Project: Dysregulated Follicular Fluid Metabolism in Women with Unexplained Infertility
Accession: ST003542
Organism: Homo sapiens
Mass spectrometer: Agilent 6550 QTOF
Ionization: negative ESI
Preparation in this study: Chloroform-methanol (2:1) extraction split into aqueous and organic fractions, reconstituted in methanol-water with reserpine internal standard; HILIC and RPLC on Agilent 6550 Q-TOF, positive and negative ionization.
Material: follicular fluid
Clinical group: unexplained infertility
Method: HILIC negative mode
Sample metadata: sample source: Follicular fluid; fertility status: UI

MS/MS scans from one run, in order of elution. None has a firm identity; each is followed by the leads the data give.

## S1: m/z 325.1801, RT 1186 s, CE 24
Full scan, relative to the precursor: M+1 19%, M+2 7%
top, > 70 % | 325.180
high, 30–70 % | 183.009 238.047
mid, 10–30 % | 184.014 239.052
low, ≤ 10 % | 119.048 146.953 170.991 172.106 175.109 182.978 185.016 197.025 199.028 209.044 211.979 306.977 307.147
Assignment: Tentative composition C18H29O3S-. This spectrum alone may not be enough to confirm it. Much of the strong signal is not assigned to this ion.

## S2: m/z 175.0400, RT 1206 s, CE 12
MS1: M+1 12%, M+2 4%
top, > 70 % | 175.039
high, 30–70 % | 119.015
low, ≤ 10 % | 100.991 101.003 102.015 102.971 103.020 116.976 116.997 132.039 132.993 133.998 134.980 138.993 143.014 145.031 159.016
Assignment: Tentative composition C10H7O3-. This scan alone may not settle the call.

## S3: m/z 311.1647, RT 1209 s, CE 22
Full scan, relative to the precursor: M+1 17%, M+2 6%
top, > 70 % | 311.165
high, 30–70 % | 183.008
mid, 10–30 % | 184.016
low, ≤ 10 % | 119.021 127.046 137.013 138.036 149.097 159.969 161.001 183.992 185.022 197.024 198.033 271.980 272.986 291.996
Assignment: Tentative composition C20H23O3-. This scan alone may not settle the call. Confidence 0.83.

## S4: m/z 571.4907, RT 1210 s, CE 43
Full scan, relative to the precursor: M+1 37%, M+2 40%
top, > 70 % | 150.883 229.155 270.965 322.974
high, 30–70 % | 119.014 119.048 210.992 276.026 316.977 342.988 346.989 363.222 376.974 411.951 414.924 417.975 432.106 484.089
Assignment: Tentative composition C34H67O6-. Much of the strong signal is not assigned to this ion.

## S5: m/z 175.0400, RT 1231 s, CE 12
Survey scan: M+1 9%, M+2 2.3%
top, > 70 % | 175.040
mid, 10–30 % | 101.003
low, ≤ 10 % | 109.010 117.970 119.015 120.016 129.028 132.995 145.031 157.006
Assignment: Ion formula C10H7O3-; adduct and structure open. This scan alone may not settle the call.

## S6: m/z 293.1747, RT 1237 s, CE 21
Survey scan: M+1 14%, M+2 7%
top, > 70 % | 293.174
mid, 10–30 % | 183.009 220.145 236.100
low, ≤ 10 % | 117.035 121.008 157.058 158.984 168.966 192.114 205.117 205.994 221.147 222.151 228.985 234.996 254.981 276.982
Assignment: Tentative composition C17H25O4-. This scan alone may not settle the call.

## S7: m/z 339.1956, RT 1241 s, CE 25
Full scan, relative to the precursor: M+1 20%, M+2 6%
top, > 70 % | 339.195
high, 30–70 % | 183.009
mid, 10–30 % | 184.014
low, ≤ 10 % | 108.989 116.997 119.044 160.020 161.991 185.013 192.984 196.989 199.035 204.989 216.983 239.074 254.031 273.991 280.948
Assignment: Tentative composition C22H27O3-. This scan alone may not settle the call.

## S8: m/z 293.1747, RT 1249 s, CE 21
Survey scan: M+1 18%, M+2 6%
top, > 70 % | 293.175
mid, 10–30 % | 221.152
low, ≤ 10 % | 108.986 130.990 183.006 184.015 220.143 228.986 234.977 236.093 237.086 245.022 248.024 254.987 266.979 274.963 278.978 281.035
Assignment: Tentative composition C17H25O4-.

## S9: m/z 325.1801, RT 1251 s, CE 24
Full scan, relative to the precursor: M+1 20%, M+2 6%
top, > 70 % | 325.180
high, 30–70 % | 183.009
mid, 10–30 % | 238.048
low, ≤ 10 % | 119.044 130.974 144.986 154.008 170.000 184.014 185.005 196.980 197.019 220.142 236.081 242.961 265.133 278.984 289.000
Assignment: Ion formula C18H29O3S-; adduct and structure open. This scan alone may not settle the call.

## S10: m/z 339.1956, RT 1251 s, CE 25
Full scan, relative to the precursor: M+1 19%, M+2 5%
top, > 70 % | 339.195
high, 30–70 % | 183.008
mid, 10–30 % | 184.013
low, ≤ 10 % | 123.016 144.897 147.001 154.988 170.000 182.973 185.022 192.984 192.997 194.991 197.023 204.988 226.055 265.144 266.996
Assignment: Tentative composition C22H27O3-. This scan alone may not settle the call. Confidence 0.69.

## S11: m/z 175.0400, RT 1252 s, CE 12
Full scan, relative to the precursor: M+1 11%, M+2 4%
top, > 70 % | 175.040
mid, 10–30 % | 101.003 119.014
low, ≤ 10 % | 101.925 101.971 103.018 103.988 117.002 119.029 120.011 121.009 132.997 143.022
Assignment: Ion formula C10H7O3-; adduct and structure open. This scan alone may not settle the call.

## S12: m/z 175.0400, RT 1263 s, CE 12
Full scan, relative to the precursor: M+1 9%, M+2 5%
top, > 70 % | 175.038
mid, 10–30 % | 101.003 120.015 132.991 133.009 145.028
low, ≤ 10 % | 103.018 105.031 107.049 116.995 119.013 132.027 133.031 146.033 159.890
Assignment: Ion formula C10H7O3-; adduct and structure open. This scan alone may not settle the call.

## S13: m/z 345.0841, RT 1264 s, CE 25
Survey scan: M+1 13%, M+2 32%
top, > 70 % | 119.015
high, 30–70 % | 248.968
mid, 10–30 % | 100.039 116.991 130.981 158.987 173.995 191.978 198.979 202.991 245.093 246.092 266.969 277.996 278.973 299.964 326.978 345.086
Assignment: By mass alone: 100.039 C4H6NO2-.

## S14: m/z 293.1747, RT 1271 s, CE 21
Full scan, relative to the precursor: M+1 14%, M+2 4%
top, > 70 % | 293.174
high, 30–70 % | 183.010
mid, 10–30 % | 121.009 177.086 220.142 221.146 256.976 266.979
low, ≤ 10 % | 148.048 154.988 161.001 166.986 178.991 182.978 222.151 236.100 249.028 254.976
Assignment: Tentative composition C17H25O4-. This scan alone may not settle the call. Much of the strong signal is not assigned to this ion.

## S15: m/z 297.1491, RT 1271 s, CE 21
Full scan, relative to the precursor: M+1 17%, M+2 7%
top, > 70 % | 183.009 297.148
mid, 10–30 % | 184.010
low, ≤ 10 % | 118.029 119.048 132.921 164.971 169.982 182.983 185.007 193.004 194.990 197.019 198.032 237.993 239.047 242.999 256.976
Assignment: Tentative composition C19H21O3-. This scan alone may not settle the call.

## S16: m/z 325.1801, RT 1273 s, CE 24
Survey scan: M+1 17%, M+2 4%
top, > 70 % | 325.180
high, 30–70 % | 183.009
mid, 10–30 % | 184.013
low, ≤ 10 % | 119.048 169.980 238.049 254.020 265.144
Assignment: Probably not a sample metabolite as such: iron adduct ion, FeC12H33N2O4-. Confidence 0.54.

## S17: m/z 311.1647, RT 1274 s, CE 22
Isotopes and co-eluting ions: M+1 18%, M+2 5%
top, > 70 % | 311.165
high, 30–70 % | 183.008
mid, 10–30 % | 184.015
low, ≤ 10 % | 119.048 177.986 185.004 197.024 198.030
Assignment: Ion formula C17H27O3S-; adduct and structure open. This scan alone may not settle the call.

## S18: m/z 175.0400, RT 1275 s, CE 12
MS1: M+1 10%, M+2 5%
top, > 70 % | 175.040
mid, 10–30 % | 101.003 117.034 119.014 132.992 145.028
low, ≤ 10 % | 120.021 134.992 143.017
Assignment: Ion formula C10H7O3-; adduct and structure open. This scan alone may not settle the call.

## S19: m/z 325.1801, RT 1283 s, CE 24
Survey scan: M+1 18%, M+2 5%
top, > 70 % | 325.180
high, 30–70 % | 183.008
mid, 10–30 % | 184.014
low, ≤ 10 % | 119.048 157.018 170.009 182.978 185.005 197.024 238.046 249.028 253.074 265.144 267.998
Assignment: Probably not a sample metabolite as such: iron adduct ion, FeC12H33N2O4-. Confidence 0.54.

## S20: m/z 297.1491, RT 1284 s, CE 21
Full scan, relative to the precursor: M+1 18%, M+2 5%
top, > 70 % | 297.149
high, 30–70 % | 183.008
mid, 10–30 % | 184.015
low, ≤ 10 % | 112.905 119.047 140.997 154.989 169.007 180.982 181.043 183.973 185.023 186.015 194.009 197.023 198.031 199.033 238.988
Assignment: Ion formula C19H21O3-; adduct and structure open. This scan alone may not settle the call. Confidence 0.91.

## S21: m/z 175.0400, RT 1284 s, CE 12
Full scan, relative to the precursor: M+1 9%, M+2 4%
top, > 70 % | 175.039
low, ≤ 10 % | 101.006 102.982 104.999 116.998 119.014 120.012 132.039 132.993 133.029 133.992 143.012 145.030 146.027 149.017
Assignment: Tentative composition C10H7O3-. This scan alone may not settle the call.

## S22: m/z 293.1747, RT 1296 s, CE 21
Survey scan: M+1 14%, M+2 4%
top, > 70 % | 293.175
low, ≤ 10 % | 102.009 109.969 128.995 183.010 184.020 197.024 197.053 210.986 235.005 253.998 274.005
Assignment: Tentative composition C17H25O4-. This scan alone may not settle the call.

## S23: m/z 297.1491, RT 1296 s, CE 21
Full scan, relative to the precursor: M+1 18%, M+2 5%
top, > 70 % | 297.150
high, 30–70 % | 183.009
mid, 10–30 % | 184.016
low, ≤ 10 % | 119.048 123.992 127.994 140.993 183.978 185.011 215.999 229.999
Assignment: Ion formula C16H25O3S-; adduct and structure open. This scan alone may not settle the call.

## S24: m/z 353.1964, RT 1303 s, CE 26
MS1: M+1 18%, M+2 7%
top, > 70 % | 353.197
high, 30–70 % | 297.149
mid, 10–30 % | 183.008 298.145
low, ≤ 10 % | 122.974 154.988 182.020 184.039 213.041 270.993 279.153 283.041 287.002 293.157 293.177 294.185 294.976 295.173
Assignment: Mass differences fit C2H4O2 to 293.177. Ranked ion formulas (unconfirmed): C16H33O6S- 0.10.

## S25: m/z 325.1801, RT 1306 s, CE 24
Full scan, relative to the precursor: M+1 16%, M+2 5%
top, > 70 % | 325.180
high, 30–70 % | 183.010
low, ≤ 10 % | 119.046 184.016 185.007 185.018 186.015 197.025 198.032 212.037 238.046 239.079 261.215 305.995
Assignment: Tentatively 4-dodecan-6-ylbenzenesulfonic acid, CCCCCCC(CCCCC)c1ccc(S(=O)(=O)O)cc1 or a related isomer (C18H30O3S, [M-H]-). This scan alone may not settle the call. Confidence 0.51.
Possible structures for C18H30O3S [M-H]- (probability): 4-dodecan-3-ylbenzenesulfonic acid, CCCCCCCCCC(CC)c1ccc(S(=O)(=O)O)cc1, p=30% | 4-dodecan-2-ylbenzenesulfonic acid, CCCCCCCCCCC(C)c1ccc(S(=O)(=O)O)cc1, p=8% | 4-dodecan-6-ylbenzenesulfonic acid, CCCCCCC(CCCCC)c1ccc(S(=O)(=O)O)cc1, p=3% | 4-(4,6,8-trimethylnonan-3-yl)benzenesulfonic acid, CCC(c1ccc(S(=O)(=O)O)cc1)C(C)CC(C)CC(C)C, p=3% | other, p=56%
Peaks: 183.010 C8H7O3S- | 325.180 C18H29O3S- precursor
